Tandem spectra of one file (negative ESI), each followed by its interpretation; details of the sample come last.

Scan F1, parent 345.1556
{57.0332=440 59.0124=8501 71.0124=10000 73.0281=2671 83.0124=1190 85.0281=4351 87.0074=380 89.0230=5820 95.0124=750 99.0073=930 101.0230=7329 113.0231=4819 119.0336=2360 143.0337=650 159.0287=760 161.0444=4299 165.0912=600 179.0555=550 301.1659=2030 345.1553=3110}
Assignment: Ion formula probably C16H25O8-. The call may need more than this one scan. Collision energy 27.5.

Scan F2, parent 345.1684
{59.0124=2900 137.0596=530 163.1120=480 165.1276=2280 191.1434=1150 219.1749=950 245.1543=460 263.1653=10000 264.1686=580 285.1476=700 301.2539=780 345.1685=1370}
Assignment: No confident match or formula. Collision energy 27.5.

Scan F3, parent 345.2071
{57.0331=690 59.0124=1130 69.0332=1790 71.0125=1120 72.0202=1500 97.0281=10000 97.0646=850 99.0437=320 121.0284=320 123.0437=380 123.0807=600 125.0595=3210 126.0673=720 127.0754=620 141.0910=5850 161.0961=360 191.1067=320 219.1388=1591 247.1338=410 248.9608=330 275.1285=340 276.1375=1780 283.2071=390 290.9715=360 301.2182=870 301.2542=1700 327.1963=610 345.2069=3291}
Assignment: Ion C21H29O4-, likely [M-H]- of C21H30O4; structure open. Collision energy 27.5.

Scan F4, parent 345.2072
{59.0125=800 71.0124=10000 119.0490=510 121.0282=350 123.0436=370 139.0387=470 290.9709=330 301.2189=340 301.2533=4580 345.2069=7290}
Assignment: Ion C21H29O4-, likely [M-H]- of C21H30O4; structure open. Collision energy 27.5.

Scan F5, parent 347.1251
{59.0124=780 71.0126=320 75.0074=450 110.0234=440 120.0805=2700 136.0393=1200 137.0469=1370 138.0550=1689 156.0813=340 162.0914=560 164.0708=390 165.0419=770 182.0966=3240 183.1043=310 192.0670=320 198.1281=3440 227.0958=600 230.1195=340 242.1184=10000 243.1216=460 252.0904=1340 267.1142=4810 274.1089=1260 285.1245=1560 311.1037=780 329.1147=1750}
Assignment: Ion formula probably C17H19N2O6-. Collision energy 27.5.
Fragment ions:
  242.1184 = C15H16NO2-
  252.0904 = C15H12N2O2-•
  267.1142 = C16H15N2O2- (CH4O4 lost)
  274.1089 = C15H16NO4- (C2H3NO2 lost)
  285.1245 = C16H17N2O3- (CH2O3 lost)
  311.1037 = C17H15N2O4- (2 H2O lost)
  329.1147 = C17H17N2O5- (H2O lost)

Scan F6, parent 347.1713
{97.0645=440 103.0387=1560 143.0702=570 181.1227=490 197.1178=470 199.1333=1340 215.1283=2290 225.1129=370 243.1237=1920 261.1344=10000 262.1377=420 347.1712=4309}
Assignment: Ion formula probably C16H27O8-. Collision energy 27.5.
Fragment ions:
  243.1237 = C12H19O5-
  261.1344 = C12H21O6- (C4H6O2 lost)
  347.1712 = C16H27O8- precursor

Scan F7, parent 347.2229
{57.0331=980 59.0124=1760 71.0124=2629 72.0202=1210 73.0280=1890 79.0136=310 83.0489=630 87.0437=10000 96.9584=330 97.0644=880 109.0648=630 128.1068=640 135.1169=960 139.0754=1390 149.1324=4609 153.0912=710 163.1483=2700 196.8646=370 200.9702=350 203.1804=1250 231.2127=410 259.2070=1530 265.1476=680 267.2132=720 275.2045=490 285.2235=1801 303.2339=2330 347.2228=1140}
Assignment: Ion formula C21H31O4-; adduct and structure open. Collision energy 27.5.

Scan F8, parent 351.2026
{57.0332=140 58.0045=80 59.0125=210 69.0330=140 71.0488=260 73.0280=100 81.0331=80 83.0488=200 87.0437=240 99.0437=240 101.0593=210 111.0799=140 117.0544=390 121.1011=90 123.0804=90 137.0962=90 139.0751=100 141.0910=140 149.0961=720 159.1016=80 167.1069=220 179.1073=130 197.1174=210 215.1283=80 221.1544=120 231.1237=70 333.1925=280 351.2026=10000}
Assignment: Ion formula C16H31O8-; adduct and structure open. Collision energy 27.5.

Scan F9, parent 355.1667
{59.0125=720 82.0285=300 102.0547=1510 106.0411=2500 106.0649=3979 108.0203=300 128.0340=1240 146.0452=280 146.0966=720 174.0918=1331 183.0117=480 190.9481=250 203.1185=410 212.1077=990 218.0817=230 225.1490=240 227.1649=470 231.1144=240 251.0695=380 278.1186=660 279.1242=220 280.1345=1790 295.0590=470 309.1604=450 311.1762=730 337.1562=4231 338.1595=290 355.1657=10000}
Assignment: Ion formula probably C20H23N2O4-. Collision energy 27.5.

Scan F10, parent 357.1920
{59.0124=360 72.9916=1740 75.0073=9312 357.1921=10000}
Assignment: Ion C18H29O7-, likely [M-H]- of C18H30O7; structure open. Collision energy 27.5.

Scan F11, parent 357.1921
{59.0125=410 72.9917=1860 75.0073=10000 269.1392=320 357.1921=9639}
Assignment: Ion C18H29O7-, likely [M-H]- of C18H30O7; structure open. Collision energy 27.5.

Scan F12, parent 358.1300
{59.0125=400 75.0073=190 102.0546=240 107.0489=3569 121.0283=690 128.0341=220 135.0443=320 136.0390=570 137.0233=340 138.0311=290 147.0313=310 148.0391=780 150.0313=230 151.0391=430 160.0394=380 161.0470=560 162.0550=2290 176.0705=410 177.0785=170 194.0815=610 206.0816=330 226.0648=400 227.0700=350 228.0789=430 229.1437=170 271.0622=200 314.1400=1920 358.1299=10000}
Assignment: Ion formula probably C19H20NO6-. Collision energy 27.5.

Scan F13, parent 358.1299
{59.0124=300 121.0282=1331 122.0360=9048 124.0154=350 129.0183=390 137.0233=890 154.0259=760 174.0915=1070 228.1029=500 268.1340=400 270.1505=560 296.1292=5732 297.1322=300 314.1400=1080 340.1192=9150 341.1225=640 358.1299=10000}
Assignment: Ion formula probably C19H20NO6-. Collision energy 27.5.
Fragment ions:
  228.1029 = C14H14NO2-
  268.1340 = C17H18NO2- (C2H2O4 lost)
  270.1505 = C17H20NO2- (C2O4 lost)
  296.1292 = C18H18NO3- (CH2O3 lost)
  314.1400 = C18H20NO4- (CO2 lost)
  340.1192 = C19H18NO5- (H2O lost)
  358.1299 = C19H20NO6- precursor

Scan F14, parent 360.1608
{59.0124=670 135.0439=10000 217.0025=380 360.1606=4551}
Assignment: No confident match or formula. Collision energy 27.5.

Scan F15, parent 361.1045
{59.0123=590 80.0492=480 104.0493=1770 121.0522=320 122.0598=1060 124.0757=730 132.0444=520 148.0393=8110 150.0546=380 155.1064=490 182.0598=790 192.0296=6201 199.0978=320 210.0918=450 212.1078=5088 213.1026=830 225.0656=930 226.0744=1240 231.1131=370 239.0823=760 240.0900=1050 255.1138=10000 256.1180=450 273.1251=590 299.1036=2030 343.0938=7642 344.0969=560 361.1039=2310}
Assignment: Ion C17H17N2O7-, likely [M-H]- of C17H18N2O7; structure open. Collision energy 27.5.
Fragment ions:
  212.1078 = C14H14NO-
  239.0823 = C14H11N2O2-
  255.1138 = C15H15N2O2-
  273.1251 = C15H17N2O3- (C2O4 lost)
  299.1036 = C16H15N2O4- (CH2O3 lost)
  343.0938 = C17H15N2O6- (H2O lost)
  361.1039 = C17H17N2O7- precursor

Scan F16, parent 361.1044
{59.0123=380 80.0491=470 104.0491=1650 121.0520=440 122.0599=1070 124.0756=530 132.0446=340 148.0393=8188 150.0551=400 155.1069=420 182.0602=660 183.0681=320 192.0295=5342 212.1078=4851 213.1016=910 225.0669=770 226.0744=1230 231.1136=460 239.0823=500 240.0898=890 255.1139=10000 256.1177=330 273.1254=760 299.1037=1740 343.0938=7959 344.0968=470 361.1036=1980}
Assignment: Ion C17H17N2O7-, likely [M-H]- of C17H18N2O7; structure open. Collision energy 27.5.
Fragment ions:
  212.1078 = C14H14NO-
  225.0669 = C13H9N2O2-
  231.1136 = C13H15N2O2-
  239.0823 = C14H11N2O2-
  255.1139 = C15H15N2O2-
  273.1254 = C15H17N2O3- (C2O4 lost)
  299.1037 = C16H15N2O4- (CH2O3 lost)
  343.0938 = C17H15N2O6- (H2O lost)
  361.1036 = C17H17N2O7- precursor

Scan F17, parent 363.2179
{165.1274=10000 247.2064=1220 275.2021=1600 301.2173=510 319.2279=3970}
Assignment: Ion formula C21H31O5-; adduct and structure open. Collision energy 27.5.

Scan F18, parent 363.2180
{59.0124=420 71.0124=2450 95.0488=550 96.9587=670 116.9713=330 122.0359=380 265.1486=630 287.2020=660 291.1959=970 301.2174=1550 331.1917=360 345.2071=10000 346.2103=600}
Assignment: Ion C21H31O5-, likely [M-H]- of C21H32O5; structure open. Collision energy 27.5.
Fragment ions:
  287.2020 = C19H27O2- (C2H4O3 lost)
  301.2174 = C20H29O2- (CH2O3 lost)
  345.2071 = C21H29O4- (H2O lost)

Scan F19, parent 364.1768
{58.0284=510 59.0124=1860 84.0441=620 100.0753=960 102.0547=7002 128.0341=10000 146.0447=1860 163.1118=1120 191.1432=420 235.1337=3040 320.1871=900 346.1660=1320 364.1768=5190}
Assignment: Ion formula C19H26NO6-; adduct and structure open. Collision energy 27.5.

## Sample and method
Source given for the study: Marchantia polymorpha
Mass spectrometer: Q Exactive
Study: Reference metabolome of Marchantia polymorpha, several tissues, redundant spectra removed
